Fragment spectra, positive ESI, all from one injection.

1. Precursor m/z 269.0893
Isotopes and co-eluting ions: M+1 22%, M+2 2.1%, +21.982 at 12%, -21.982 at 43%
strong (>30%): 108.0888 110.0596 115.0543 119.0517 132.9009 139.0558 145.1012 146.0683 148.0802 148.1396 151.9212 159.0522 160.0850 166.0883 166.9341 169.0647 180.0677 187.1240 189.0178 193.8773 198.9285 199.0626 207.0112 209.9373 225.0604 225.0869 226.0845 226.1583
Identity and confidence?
Tentative composition C13H14N2NaO3+. Another ion of the same compound would help confirm this. Some main peaks are unassigned, so the spectrum may be mixed. Observed at 3.8 min. Energy setting: 15.

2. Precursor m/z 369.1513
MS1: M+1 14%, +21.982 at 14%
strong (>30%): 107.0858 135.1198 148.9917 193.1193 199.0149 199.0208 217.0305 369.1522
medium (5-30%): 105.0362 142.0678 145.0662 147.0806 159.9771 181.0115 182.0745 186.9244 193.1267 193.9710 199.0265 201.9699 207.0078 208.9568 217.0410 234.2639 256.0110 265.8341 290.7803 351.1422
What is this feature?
Tentative composition C16H26NaO8+. Observed at 4.1 min. Energy setting: 15.

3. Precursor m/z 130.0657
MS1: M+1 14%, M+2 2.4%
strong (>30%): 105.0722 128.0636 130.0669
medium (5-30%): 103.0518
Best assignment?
Ion formula C9H8N+; adduct and structure open. A better scan would help confirm this. Observed at 3.8 min. Energy setting: 15.

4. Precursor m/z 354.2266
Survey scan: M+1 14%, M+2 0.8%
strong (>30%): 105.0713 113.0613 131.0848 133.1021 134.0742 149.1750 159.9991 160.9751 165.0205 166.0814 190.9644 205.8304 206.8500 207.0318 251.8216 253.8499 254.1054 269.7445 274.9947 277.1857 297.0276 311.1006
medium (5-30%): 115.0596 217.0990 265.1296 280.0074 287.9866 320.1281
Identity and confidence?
Tentative composition C19H32NO5+. A better scan would help confirm this. Some main peaks are unassigned, so the spectrum may be mixed. Observed at 4.0 min. Energy setting: 15.

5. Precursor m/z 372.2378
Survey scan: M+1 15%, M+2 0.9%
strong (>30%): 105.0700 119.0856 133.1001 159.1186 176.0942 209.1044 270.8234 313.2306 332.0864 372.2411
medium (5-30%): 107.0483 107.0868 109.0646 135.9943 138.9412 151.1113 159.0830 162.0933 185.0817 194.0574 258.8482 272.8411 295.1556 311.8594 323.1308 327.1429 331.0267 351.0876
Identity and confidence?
Tentative composition C19H34NO6+. Another ion of the same compound would help confirm this. Some main peaks are unassigned, so the spectrum may be mixed. Observed at 3.9 min. Energy setting: 15.

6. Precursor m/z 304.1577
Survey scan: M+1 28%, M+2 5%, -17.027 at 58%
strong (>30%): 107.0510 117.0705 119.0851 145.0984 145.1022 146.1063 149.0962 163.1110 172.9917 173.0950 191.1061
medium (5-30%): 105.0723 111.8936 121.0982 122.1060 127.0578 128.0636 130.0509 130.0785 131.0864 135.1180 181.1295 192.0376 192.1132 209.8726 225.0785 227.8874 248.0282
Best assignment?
By mass alone: 145.1022 C11H13+, 135.1180 C10H15+, 131.0864 C10H11+, 117.0705 C9H9+. Observed at 3.8 min. Energy setting: 15.

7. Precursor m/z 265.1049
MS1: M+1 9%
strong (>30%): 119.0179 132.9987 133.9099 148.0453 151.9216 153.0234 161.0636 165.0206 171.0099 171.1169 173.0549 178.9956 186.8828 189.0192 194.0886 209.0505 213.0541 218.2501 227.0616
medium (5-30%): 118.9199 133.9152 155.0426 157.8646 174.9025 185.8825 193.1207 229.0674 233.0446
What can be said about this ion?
Not annotated. Observed at 4.2 min. Energy setting: 15.

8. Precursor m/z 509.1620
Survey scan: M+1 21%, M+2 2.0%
strong (>30%): 333.1306 [C16H22NaO6+]
medium (5-30%): 334.1347
Which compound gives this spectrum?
Tentative composition C22H30NaO12+. (p = 0.59). Observed at 4.2 min. Energy setting: 15.

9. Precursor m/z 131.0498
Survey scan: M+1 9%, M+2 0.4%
strong (>30%): 103.0546 [C8H7+]
medium (5-30%): 102.0469 104.0581 131.0491 [precursor]
Annotation?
Ion formula C9H7O+; adduct and structure open. A better scan would help confirm this. (p = 0.95). Observed at 3.9 min. Energy setting: 15.

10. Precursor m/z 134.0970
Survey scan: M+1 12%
strong (>30%): 105.0703 [C8H9+] 119.0739 119.3562
What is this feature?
Ion formula C9H12N+; adduct and structure open. A better scan would help confirm this. (p = 0.97). Observed at 4.3 min. Energy setting: 15.
Chance of each structure for C9H11N [M+H]+: 27% Tetrahydroisoquinoline, c1ccc2c(c1)CCNC2; 5% 6-methyl-7,7a-dihydro-1H-indole, CC1=CC=C2C=CNC2C1; 3% N-Allylaniline, C=CCNc1ccccc1; 65% other

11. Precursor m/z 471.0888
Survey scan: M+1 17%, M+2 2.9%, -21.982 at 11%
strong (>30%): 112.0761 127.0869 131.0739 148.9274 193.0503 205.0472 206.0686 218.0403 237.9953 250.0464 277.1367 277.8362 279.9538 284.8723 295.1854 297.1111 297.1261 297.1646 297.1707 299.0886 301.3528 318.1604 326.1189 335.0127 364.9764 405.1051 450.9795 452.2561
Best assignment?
Tentative composition C21H20NaO11+. Another ion of the same compound would help confirm this. Some main peaks are unassigned, so the spectrum may be mixed. Observed at 4.1 min. Energy setting: 15.

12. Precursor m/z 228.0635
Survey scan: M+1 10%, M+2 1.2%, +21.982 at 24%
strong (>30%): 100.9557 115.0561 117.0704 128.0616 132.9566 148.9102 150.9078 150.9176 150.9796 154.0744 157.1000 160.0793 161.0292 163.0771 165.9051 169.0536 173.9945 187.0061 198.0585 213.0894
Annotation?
Tentative composition C8H11N4O2S+. What was isolated is the M+1 isotope of that ion. Observed at 4.0 min. Energy setting: 15.

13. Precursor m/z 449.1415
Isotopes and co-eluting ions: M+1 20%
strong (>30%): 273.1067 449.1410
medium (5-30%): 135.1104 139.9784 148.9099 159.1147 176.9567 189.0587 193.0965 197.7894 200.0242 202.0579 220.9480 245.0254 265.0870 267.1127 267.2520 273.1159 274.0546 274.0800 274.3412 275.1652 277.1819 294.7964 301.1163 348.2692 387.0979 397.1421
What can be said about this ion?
Tentative composition C20H26NaO10+. A better scan would help confirm this. Observed at 4.0 min. Energy setting: 15.

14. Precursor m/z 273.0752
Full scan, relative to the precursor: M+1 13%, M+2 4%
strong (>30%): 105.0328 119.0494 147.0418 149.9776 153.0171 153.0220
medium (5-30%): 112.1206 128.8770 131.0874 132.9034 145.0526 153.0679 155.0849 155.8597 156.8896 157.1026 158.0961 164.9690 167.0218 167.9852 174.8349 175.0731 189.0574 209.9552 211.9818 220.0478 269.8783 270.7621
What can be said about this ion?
Tentative composition C15H13O5+. Some main peaks are unassigned, so the spectrum may be mixed. Observed at 4.1 min. Energy setting: 15.

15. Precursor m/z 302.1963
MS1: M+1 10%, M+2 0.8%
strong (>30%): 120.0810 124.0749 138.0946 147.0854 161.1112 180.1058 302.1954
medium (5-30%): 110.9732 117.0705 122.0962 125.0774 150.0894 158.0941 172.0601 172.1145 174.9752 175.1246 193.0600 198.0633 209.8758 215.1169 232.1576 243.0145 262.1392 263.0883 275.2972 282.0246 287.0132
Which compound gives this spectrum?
Tentative composition C15H28NO5+. Another ion of the same compound would help confirm this. Some main peaks are unassigned, so the spectrum may be mixed. Observed at 3.8 min. Energy setting: 15.

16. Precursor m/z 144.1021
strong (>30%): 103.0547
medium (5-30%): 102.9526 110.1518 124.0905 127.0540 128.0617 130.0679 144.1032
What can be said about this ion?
Tentative composition C7H14NO2+. Some main peaks are unassigned, so the spectrum may be mixed. The spectrum may be mixed. Observed at 3.9 min. Energy setting: 15.

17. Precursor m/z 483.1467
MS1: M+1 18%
strong (>30%): 307.1104 307.1161 [C14H20NaO6+]
medium (5-30%): 229.2568 289.1053 308.1187 344.2738 418.0161 483.1521 [precursor]
weak (<5%): 110.0076 251.7678 297.1089 [C16H18NaO4+] 309.1195 314.8255 325.7980 338.2936 351.1798 415.8377 472.6680
Best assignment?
Tentative composition C20H28NaO12+. A better scan would help confirm this. (p = 0.75). Observed at 3.8 min. Energy setting: 15.

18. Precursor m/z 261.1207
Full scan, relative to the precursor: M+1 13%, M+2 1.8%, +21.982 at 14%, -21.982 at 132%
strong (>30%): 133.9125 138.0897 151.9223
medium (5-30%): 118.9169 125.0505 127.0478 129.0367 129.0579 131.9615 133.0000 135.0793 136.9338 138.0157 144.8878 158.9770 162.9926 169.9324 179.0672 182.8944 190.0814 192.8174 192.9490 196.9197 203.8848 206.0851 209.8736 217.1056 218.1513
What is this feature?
Ion formula C12H18N2NaO3+; adduct and structure open. Another ion of the same compound would help confirm this. Some main peaks are unassigned, so the spectrum may be mixed. Observed at 4.3 min. Energy setting: 15.

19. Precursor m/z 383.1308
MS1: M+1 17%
strong (>30%): 207.1008
medium (5-30%): 106.0402 107.0506 [C7H7O+] 119.1161 122.0625 145.1163 150.1183 208.1017 209.1152 [C10H18NaO3+] 214.0519 215.1010 218.0075 229.7833 232.8513 244.1826 247.8734 249.0895 273.0572 [C9H14NaO8+] 290.0603 291.2226 293.8779 297.0836 311.3212 335.1001 347.8385 366.3136 367.3112 383.1259
Best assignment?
C16H24NaO9+; most likely C16H24O9 as [M+Na]+. No structure assigned. A better scan would help confirm this. (p = 0.71). Observed at 3.9 min. Energy setting: 15.

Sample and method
Mass spectrometer: Waters SYNAPT G2-S
